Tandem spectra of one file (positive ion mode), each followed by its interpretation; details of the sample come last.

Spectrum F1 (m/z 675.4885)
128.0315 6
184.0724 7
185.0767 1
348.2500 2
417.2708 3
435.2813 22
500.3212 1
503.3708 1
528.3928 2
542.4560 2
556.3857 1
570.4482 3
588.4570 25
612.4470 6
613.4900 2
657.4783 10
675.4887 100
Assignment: The ion is C37H68N2NaO7+. Likely class: Carboxylic acids and derivatives. Retention 24.0 min.
Annotated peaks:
675.4887 = C37H68N2NaO7+ (precursor)
613.4900 = C36H66N2NaO4+
570.4482 = C34H61NNaO4+
542.4560 = C35H60NO3+
435.2813 = C22H40N2NaO5+
417.2708 = C22H38N2NaO4+
348.2500 = C19H35NNaO3+
184.0724 = C10H11NNaO+
128.0315 = C3H7NNaO3+

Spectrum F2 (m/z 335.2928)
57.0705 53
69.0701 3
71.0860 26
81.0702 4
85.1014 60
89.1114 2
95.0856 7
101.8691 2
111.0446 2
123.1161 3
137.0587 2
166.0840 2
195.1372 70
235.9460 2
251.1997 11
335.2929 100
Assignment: Likely formula C22H38O2 ([M+H]+, ion C22H39O2+). Retention 24.1 min.
Annotated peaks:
335.2929 = C22H39O2+ (precursor)
251.1997 = C16H27O2+
195.1372 = C12H19O2+
95.0856 = C7H11+
85.1014 = C6H13+
81.0702 = C6H9+
71.0860 = C5H11+
69.0701 = C5H9+
57.0705 = C4H9+
Structure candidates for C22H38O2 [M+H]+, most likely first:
6% CC(C)CCCCCCCc1c(O)cc(CCCC(C)C)cc1O (in silico)
4% CCCCCCCCCCc1c(O)cc(CCCC(C)C)cc1O (in silico)
90% other

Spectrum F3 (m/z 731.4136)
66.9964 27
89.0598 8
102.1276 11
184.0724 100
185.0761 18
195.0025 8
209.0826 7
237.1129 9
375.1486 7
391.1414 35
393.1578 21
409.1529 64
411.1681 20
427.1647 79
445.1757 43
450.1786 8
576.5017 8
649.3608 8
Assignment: Small ions: 102.1276 C6H16N+, 89.0598 C4H9O2+. No confident formula. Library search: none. Retention 24.2 min.

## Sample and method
Source: Maribacter aestuarii
MS platform: Q Exactive Plus
Study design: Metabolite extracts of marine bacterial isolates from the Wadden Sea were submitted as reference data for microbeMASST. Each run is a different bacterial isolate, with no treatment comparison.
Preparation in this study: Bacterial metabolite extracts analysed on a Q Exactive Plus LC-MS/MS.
Material: bacterial metabolite extract
Setting: Wadden Sea isolate
Project: microbeMASST submission MPI Bremen
MassIVE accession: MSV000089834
